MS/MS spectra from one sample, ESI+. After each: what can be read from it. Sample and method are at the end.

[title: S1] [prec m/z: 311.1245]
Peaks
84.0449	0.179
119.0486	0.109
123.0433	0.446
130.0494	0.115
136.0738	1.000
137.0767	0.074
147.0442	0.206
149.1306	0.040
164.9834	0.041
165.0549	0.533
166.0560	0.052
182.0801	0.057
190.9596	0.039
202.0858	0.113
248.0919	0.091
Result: Best ion formula, uncertain: C14H19N2O6+. A better scan would help confirm this. RT = 0.6 min

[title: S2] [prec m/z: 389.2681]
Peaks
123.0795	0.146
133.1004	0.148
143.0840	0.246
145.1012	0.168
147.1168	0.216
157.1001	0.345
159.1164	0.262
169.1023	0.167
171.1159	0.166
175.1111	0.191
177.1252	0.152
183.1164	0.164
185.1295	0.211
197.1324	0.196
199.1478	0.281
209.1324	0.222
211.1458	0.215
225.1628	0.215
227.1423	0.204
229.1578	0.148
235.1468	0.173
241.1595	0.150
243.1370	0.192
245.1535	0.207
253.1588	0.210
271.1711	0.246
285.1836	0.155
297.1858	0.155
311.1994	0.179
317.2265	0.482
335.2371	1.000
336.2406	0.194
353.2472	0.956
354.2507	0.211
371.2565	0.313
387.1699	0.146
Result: The ion is C24H37O4+. Class: Steroids and steroid derivatives. Confidence 1.00. RT = 4.9 min.
Peak formulas, by exact mass: 371.2565 C24H35O3+ (loss of H2O); 353.2472 C24H33O2+ (loss of 2 H2O); 311.1994 C21H27O2+ (loss of C3H10O2); 285.1836 C19H25O2+; 245.1535 C16H21O2+; 243.1370 C16H19O2+; 229.1578 C16H21O+; 227.1423 C16H19O+; 225.1628 C17H21+; 209.1324 C16H17+; 199.1478 C15H19+; 197.1324 C15H17+; 183.1164 C14H15+; 175.1111 C12H15O+; 171.1159 C13H15+; 159.1164 C12H15+; 157.1001 C12H13+; 147.1168 C11H15+; 145.1012 C11H13+; 143.0840 C11H11+; 133.1004 C10H13+; 123.0795 C8H11O+

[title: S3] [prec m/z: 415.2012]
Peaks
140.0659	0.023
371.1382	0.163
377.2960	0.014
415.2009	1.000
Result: The ion is C26H27N2O3+. Class: Benzopyrans. A better scan would help confirm this. Confidence 0.97. RT = 5.3 min.
Peak formulas, by exact mass: 415.2009 C26H27N2O3+ (precursor); 371.1382 C23H19N2O3+ (loss of C3H8)

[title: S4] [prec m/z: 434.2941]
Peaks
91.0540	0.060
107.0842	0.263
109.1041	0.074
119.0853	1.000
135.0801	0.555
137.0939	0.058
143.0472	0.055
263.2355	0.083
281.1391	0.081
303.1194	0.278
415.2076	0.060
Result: Fragments with one fitting formula: 135.0801 C9H11O+, 119.0853 C9H11+, 91.0540 C7H7+. RT = 5.8 min

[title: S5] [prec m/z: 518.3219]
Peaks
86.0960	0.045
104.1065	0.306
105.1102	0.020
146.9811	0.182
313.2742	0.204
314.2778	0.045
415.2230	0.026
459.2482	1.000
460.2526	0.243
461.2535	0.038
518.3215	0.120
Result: The ion is C24H50NNaO7P+. RT = 6.4 min

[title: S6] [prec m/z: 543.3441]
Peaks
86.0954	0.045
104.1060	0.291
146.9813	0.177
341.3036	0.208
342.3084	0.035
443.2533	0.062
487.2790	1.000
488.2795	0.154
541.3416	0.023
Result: Precursor loses C4H8 to 487.2790. Fragments with one fitting formula: 104.1060 C5H14NO+. Possible markers: 104.1060 (choline). RT = 7.1 min

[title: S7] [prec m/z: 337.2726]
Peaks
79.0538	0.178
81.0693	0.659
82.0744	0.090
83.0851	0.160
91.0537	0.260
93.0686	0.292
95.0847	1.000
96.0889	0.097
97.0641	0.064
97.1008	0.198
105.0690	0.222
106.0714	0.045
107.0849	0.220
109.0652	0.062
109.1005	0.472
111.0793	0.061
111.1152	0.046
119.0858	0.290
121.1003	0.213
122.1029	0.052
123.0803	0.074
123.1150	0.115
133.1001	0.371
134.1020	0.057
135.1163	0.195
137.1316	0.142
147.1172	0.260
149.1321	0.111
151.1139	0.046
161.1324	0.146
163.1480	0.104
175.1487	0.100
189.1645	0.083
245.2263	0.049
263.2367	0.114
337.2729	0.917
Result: Tentatively the lipid MG 18:2 (C21H38O4, [M+H-H2O]+). Confidence 0.58. RT = 7.5 min.
Peak formulas, by exact mass: 337.2729 C21H37O3+ (precursor); 263.2367 C18H31O+ (loss of C3H6O2); 245.2263 C18H29+ (loss of C3H8O3); 163.1480 C12H19+; 161.1324 C12H17+; 149.1321 C11H17+; 147.1172 C11H15+; 137.1316 C10H17+; 135.1163 C10H15+; 133.1001 C10H13+; 123.0803 C8H11O+; 121.1003 C9H13+; 119.0858 C9H11+; 111.0793 C7H11O+; 109.1005 C8H13+; 109.0652 C7H9O+; 107.0849 C8H11+; 105.0690 C8H9+; 97.1008 C7H13+; 97.0641 C6H9O+; 95.0847 C7H11+; 93.0686 C7H9+; 91.0537 C7H7+; 83.0851 C6H11+; 81.0693 C6H9+; 79.0538 C6H7+

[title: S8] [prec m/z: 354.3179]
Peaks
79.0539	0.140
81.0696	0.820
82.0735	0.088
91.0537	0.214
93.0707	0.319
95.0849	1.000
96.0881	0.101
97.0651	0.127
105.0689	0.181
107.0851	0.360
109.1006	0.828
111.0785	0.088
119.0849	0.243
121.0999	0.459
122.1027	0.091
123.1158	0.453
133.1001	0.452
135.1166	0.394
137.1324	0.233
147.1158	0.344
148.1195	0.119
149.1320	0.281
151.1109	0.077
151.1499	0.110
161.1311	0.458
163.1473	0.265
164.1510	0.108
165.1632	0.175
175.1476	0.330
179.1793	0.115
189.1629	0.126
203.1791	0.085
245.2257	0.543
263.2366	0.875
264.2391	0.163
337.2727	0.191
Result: Fragments with one fitting formula: 165.1632 C12H21+, 151.1109 C10H15O+, 149.1320 C11H17+, 147.1158 C11H15+, 137.1324 C10H17+, 135.1166 C10H15+, 133.1001 C10H13+, 123.1158 C9H15+, 119.0849 C9H11+, 109.1006 C8H13+, 107.0851 C8H11+, 105.0689 C8H9+, 95.0849 C7H11+, 91.0537 C7H7+, 81.0696 C6H9+, 79.0539 C6H7+. Possible markers: 91.0537 (benzyl or tropylium). RT = 7.6 min

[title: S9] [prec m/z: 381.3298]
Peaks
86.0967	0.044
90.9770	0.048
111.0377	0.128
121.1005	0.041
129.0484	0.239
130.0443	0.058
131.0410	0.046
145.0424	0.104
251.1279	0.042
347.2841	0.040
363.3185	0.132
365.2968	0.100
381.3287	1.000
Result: Precursor loses H2O to 363.3185. Fragments with one fitting formula: 121.1005 C9H13+. RT = 8.2 min

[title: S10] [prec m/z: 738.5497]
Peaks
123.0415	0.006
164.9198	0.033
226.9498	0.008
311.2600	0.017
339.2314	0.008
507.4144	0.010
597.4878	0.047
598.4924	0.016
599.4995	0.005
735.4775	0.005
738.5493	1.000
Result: Best ion formula, uncertain: C40H77NNaO9+. Another ion of the same compound would help confirm this. RT = 9.7 min

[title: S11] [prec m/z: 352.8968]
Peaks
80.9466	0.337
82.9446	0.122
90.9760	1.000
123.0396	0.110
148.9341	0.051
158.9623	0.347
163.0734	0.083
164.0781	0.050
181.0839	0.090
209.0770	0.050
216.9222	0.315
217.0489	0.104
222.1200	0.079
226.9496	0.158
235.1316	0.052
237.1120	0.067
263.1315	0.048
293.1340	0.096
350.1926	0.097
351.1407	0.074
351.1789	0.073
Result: Reads as inorganic or metal-containing ion. Confidence 0.80. RT = 10.5 min

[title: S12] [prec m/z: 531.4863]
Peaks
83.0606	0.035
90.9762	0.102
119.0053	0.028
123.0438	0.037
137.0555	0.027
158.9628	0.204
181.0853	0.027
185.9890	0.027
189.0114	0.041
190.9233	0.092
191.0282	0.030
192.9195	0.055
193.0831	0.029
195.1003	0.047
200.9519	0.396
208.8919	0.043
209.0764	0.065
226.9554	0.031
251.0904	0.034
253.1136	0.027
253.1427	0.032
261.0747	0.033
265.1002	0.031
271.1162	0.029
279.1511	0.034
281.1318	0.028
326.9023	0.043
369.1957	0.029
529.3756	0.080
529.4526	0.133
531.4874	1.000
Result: Fragments with one fitting formula: 123.0438 C7H7O2+, 83.0606 C4H7N2+. RT = 10.6 min

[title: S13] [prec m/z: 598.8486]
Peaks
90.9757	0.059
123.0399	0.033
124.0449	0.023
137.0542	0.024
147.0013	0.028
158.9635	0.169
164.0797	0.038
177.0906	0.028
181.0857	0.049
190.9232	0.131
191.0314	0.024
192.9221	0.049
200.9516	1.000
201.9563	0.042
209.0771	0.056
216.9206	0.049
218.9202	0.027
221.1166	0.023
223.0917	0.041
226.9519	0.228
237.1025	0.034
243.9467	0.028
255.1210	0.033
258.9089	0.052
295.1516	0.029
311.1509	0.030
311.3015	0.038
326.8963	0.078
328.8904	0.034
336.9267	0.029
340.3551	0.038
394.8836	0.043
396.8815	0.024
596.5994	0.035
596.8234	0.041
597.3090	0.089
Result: Reads as inorganic or metal-containing ion. Confidence 0.80. RT = 12.1 min

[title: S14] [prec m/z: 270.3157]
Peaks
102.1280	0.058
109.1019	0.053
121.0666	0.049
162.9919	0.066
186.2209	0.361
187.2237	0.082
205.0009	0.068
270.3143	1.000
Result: The ion is C18H40N+. A better scan would help confirm this. Confidence 0.97. RT = 12.1 min.
Peak formulas, by exact mass: 270.3143 C18H40N+ (precursor); 186.2209 C12H28N+ (loss of C6H12); 102.1280 C6H16N+

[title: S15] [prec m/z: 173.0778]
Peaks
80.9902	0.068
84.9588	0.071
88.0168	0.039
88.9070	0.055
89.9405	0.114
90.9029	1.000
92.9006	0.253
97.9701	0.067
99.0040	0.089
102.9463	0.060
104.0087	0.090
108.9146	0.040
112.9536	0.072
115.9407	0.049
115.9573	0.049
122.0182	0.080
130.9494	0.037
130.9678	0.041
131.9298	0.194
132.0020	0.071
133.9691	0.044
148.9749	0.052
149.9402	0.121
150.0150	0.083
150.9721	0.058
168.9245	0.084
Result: Reads as inorganic or metal-containing ion. Confidence 0.80. RT = 12.4 min

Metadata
Organism: Mus musculus
Mass spectrometer: maXis
Study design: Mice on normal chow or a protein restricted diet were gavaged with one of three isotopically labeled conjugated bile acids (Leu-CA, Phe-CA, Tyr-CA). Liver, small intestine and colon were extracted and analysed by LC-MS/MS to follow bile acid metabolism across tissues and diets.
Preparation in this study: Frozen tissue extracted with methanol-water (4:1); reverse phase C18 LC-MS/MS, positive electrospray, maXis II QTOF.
Sex: female
Material: small intestine
Extract: methanol-water (4:1)
Method: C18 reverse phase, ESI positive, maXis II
Latitude and longitude as deposited: 32.88 N, 117.23 W
Treatment: gavage of labeled Tyr-CA
Medium: normal chow
Project: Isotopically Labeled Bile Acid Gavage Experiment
Tags: bile acids, stable isotope labeling
